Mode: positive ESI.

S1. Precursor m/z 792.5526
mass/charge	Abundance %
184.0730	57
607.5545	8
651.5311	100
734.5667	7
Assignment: Tentative composition C45H79NO8P+. This scan alone may not settle the call. RT = 6.7 min

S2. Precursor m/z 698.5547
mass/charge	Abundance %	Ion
250.2511	5
262.2532	48	C18H32N+
280.2646	5	C18H34NO+
500.4774	13
518.4933	46	C34H64NO2+
536.5007	9	C34H66NO3+
680.5443	100	C40H74NO7+ (H2O lost)
698.5525	37	C40H76NO8+ precursor
Assignment: Tentatively the lipid HexCer 34:2;O2 (C40H75NO8, [M+H]+). Confidence 0.52. RT = 5.7 min

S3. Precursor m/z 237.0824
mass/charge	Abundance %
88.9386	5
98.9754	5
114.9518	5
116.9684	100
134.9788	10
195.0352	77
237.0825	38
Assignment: Likely calcium adduct ion: CaC8H21O3S+. Confidence 0.93. RT = 4.9 min

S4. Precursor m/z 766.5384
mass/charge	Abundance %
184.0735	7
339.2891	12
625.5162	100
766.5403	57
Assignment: Ion formula C43H77NO8P+; adduct and structure open. RT = 6.6 min

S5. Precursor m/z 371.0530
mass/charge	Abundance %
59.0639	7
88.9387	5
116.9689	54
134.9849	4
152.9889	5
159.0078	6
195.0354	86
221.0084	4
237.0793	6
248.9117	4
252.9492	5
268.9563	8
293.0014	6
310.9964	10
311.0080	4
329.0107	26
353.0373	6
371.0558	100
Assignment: Likely metal adduct ion. This scan alone may not settle the call. Confidence 0.72. RT = 4.9 min

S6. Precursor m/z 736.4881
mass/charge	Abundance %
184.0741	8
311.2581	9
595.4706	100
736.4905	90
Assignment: Ion formula C41H71NO8P+; adduct and structure open. RT = 5.5 min

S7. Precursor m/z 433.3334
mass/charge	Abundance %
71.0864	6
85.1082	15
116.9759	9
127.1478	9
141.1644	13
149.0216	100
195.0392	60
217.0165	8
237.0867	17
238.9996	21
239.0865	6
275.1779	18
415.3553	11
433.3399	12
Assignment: Fragments with one fitting formula: 141.1644 C10H21+, 127.1478 C9H19+, 71.0864 C5H11+. No formula scored well. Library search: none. RT = 5.0 min

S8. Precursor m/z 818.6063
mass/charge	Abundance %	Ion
184.0734	27	C5H15NO4P+
760.5814	48	C46H81O6P+•
818.6021	100	C48H85NO7P+ precursor
Assignment: C48H85NO7P+; most likely C48H84NO7P as [M+H]+. No structure assigned. Confidence 0.80. RT = 6.6 min

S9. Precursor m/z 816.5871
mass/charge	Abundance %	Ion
184.0738	42	C5H15NO4P+
627.5330	7	C41H71O4+
758.5677	100	C46H79O6P+•
782.5661	40	C48H79O6P+•
783.5681	26
816.5916	75	C48H83NO7P+ precursor
Assignment: C48H83NO7P+; most likely C48H82NO7P as [M+H]+. No structure assigned. Likely class: Glycerophospholipids. This scan alone may not settle the call. Confidence 0.88. RT = 6.2 min

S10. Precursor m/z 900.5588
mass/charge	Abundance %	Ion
623.5016	100
883.5296	14	C47H80O13P+ (NH3 lost)
900.5563	13	C47H83NO13P+ precursor
Assignment: C47H83NO13P+; most likely C47H79O13P as [M+NH4]+. No structure assigned. Likely class: Glycerophospholipids. Confidence 0.90. RT = 5.3 min

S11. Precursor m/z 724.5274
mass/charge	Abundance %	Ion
203.1793	7	C15H23+
266.2847	7	C18H36N+
269.2268	6	C20H29+
279.2676	8	C19H35O+
361.2732	100	C23H37O3+
364.2608	73	C18H39NO4P+
438.2975	4	C21H45NO6P+
484.2819	13	C25H43NO6P+
583.5065	45	C39H67O3+
706.5167	7	C41H73NO6P+ (H2O lost)
724.5233	66	C41H75NO7P+ precursor
Assignment: Tentatively the lipid PE O-36:5 (C41H74NO7P, [M+H]+). Confidence 0.59. RT = 6.7 min

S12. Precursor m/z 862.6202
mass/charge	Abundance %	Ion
264.2706	29	C18H34N+
502.4985	15	C34H64NO+
520.5092	87	C34H66NO2+
538.5197	13	C34H68NO3+
682.5602	37	C40H76NO7+
700.5712	12	C40H78NO8+
804.5510	5	C42H78NO13+ (C4H10 lost)
844.6116	100	C46H86NO12+ (H2O lost)
862.6215	78	C46H88NO13+ precursor
Assignment: Tentatively the lipid Hex2Cer 34:1;O2 (C46H87NO13, [M+H]+). Confidence 0.67. RT = 5.9 min

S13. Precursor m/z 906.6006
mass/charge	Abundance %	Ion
629.5484	100	C41H73O4+
889.5715	11
906.5931	13
Assignment: Tentatively the lipid PI 38:3 (C47H85O13P, [M+NH4]+). Confidence 0.50. RT = 6.3 min

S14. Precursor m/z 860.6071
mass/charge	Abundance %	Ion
262.2536	32	C18H32N+
280.2634	4	C18H34NO+
500.4829	17	C34H62NO+
518.4931	93	C34H64NO2+
536.5028	16	C34H66NO3+
680.5450	50	C40H74NO7+
698.5564	17	C40H76NO8+
802.5363	6	C42H76NO13+ (C4H10 lost)
842.5980	100	C46H84NO12+ (H2O lost)
860.6063	68	C46H86NO13+ precursor
Assignment: Tentatively the lipid Hex2Cer 34:2;O2 (C46H85NO13, [M+H]+). Confidence 0.82. RT = 5.3 min

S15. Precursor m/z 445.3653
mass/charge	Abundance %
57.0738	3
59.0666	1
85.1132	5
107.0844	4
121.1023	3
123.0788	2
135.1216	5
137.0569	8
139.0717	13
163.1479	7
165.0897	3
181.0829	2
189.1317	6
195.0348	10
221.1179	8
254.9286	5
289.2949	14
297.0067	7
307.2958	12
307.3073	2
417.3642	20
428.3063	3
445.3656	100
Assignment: Tentative composition C29H49O3+. This scan alone may not settle the call. RT = 5.2 min

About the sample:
Sample origin: Mus musculus
Method: positive ion mode
Material: Kidney
Genotype: db/db diabetic
Health: diabetic
Study: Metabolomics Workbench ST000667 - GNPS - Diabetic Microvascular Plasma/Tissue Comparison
